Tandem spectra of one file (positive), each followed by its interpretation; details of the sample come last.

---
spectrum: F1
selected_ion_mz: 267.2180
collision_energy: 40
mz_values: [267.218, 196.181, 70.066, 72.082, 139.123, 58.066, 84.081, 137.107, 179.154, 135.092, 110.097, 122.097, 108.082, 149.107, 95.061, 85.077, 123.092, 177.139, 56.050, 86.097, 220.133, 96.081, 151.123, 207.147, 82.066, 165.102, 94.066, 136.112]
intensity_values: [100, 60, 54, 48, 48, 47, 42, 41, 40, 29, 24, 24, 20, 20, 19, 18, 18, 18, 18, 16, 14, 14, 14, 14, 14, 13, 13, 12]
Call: Fragments with one fitting formula: 139.123 C8H15N2+, 137.107 C8H13N2+, 123.092 C7H11N2+, 110.097 C7H12N+, 108.082 C7H10N+, 96.081 C6H10N+, 95.061 C5H7N2+, 94.066 C6H8N+, 86.097 C5H12N+, 85.077 C4H9N2+, 84.081 C5H10N+, 82.066 C5H8N+, 72.082 C4H10N+, 70.066 C4H8N+. Possible markers: 86.097 (leucine or isoleucine immonium), 84.081 (lysine or pipecolate immonium), 70.066 (proline immonium). No formula scored well. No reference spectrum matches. The spectrum may be mixed. Eluted at 0.7 min.

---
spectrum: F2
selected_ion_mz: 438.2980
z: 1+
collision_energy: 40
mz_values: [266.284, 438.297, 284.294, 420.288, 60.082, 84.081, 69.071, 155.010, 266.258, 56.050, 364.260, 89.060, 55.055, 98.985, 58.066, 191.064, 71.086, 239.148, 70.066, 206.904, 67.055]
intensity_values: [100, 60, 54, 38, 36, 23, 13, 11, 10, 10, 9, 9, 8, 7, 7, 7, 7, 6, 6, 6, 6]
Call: Fragments with one fitting formula: 89.060 C4H9O2+, 84.081 C5H10N+, 71.086 C5H11+, 70.066 C4H8N+, 69.071 C5H9+, 67.055 C5H7+, 60.082 C3H10N+, 58.066 C3H8N+, 56.050 C3H6N+, 55.055 C4H7+. Possible markers: 84.081 (lysine or pipecolate immonium). No formula scored well. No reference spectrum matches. Eluted at 1.5 min.

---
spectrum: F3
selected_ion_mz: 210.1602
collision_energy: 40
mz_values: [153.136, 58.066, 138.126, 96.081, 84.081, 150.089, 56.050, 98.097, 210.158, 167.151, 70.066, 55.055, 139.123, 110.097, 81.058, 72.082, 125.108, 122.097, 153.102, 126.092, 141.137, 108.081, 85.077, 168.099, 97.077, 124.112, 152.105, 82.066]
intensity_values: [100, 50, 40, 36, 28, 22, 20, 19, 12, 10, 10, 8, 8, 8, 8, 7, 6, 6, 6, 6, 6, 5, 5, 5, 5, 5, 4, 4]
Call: Ion formula C11H20N3O+; adduct and structure open. Another ion of the same compound would help confirm this. The spectrum may be mixed. Eluted at 3.6 min.

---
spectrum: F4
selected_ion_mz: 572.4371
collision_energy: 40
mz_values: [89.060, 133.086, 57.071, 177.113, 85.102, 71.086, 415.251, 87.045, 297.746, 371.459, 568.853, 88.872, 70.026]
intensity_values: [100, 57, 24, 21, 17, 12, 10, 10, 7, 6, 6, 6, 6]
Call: Tentatively CCCCCCCCCCOCCOCCOCCOCCOCCOCCOCCOCCOCCO or a related isomer (C28H58O10, [M+NH4]+). Likely class: Organooxygen compounds. Eluted at 5.9 min.
Ranked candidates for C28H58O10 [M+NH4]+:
CCCCCCCCCCOCCOCCOCCOCCOCCOCCOCCOCCOCCO: 0.52
CC(C)CCCCCCCOCCOCCOCCOCCOCCOCCOCCOCCOCCO: 0.04
not listed: 0.44
Assigned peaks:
57.071: C4H9+
71.086: C5H11+
85.102: C6H13+
87.045: C4H7O2+
89.060: C4H9O2+
133.086: C6H13O3+
177.113: C8H17O4+

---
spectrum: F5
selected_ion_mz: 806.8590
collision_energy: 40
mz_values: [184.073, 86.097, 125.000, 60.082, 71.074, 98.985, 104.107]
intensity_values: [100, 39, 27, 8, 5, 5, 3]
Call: Fragments with one fitting formula: 86.097 C5H12N+, 60.082 C3H10N+. No formula scored well. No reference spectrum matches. The spectrum may be mixed. Eluted at 5.9 min.

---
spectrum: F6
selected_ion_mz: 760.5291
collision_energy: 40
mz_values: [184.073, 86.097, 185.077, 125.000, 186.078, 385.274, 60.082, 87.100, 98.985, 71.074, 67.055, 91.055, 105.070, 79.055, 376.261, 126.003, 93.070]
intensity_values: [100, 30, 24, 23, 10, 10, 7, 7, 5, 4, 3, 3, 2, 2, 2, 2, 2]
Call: Fragments with one fitting formula: 86.097 C5H12N+, 60.082 C3H10N+. No formula scored well. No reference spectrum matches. The spectrum may be mixed. Eluted at 6.4 min.

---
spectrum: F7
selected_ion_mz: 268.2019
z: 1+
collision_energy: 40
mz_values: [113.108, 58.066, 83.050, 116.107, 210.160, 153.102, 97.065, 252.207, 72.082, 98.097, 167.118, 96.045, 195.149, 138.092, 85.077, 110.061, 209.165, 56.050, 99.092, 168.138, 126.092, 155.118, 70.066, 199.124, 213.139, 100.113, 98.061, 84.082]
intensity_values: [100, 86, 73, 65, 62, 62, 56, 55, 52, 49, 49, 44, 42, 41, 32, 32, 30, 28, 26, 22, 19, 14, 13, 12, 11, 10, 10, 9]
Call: Fragments with one fitting formula: 126.092 C7H12NO+, 116.107 C6H14NO+, 113.108 C6H13N2+, 110.061 C6H8NO+, 100.113 C6H14N+, 99.092 C5H11N2+, 98.097 C6H12N+, 98.061 C5H8NO+, 97.065 C6H9O+, 96.045 C5H6NO+, 85.077 C4H9N2+, 84.082 C5H10N+, 83.050 C5H7O+, 72.082 C4H10N+, 70.066 C4H8N+, 58.066 C3H8N+. Candidate ion formulas, none certain: C14H26N3O2+ (63% of fragment height). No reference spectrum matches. The spectrum may be mixed. Eluted at 9.0 min.

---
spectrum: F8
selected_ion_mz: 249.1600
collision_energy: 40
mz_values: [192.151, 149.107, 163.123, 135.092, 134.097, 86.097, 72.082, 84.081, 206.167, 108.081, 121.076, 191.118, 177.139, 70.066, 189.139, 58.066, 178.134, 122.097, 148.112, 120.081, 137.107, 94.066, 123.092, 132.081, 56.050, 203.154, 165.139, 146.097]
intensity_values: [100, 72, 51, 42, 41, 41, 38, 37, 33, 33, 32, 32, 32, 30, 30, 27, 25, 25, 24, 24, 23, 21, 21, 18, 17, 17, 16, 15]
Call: Fragments with one fitting formula: 146.097 C10H12N+, 137.107 C8H13N2+, 132.081 C9H10N+, 123.092 C7H11N2+, 121.076 C7H9N2+, 108.081 C7H10N+, 94.066 C6H8N+, 86.097 C5H12N+, 84.081 C5H10N+, 72.082 C4H10N+, 70.066 C4H8N+, 58.066 C3H8N+, 56.050 C3H6N+. Possible markers: 86.097 (leucine or isoleucine immonium), 84.081 (lysine or pipecolate immonium), 70.066 (proline immonium). No formula scored well. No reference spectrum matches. The spectrum may be mixed. Eluted at 9.8 min.

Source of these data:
Source: Mus musculus
MS platform: Thermo Q Exactive Plus Orbitrap
Sample metadata: material: heart; method: positive ion mode, reversed phase C18; genotype: Fgf21 floxed control (wild type); treatment: sham surgery (control); time: 8 weeks post-surgery; surgery: Sham
Dataset: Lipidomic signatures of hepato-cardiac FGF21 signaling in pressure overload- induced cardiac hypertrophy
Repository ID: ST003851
